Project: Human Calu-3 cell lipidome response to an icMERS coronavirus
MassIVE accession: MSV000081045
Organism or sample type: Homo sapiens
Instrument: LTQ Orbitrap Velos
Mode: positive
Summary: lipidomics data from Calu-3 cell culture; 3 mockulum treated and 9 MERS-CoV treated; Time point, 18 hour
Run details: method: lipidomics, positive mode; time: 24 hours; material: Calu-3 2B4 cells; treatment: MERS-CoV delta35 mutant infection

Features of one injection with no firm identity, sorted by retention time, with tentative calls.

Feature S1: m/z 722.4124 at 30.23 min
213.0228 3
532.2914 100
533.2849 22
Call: [M+Na]+ of C42H57N3O6; best candidate, uncertain: Antioxidant TH-1790, Cc1cc(C(C)(C)C)c(O)c(C)c1Cn1c(=O)n(Cc2c(C)cc(C(C)(C)C)c(O)c2C)c(=O)n(Cc2c(C)cc(C(C)(C)C)c(O)c2C)c1=O. Likely class: Benzene and substituted derivatives. A better scan would help confirm this. Confidence 0.53.
Annotated peaks: 533.2849 C29H40N3NaO5+• | 532.2914 C30H41N2NaO5+•
Structure candidates for C42H57N3O6 [M+Na]+, most likely first: Antioxidant TH-1790, Cc1cc(C(C)(C)C)c(O)c(C)c1Cn1c(=O)n(Cc2c(C)cc(C(C)(C)C)c(O)c2C)c(=O)n(Cc2c(C)cc(C(C)(C)C)c(O)c2C)c1=O 53% | CCc1cc(Cn2c(=O)n(Cc3cc(CC)c(O)c(C(C)(C)C)c3)c(=O)n(Cc3cc(CC)c(O)c(C(C)(C)C)c3)c2=O)cc(C(C)(C)C)c1O 3% | CC(C)c1cc(Cn2c(=O)n(Cc3cc(C(C)C)c(O)c(C(C)C)c3)c(=O)n(Cc3cc(C(C)C)c(O)c(C(C)C)c3)c2=O)cc(C(C)C)c1O 3% | none of these 41%

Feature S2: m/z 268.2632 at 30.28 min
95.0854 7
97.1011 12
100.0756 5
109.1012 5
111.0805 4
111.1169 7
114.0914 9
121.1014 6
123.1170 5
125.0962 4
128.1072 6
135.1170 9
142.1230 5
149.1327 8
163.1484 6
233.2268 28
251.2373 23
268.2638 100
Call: A weak lead: FA 17:1 amide, C17H33NO, [M+H]+. Confidence 0.60.
Annotated peaks: 268.2638 C17H34NO+ (precursor) | 251.2373 C17H31O+ (loss of NH3) | 233.2268 C17H29+ (loss of H2O + NH3) | 142.1230 C8H16NO+ | 135.1170 C10H15+ | 128.1072 C7H14NO+ | 125.0962 C8H13O+ | 123.1170 C9H15+ | 121.1014 C9H13+ | 114.0914 C6H12NO+ | 111.1169 C8H15+ | 111.0805 C7H11O+ | 109.1012 C8H13+ | 100.0756 C5H10NO+ | 97.1011 C7H13+ | 95.0854 C7H11+

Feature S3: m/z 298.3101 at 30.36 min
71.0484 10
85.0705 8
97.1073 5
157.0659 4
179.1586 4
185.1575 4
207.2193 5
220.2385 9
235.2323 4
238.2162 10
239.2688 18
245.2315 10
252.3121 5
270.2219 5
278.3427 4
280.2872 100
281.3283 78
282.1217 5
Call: Ion formula probably C19H40NO+. Much of the strong signal is not assigned to this ion.
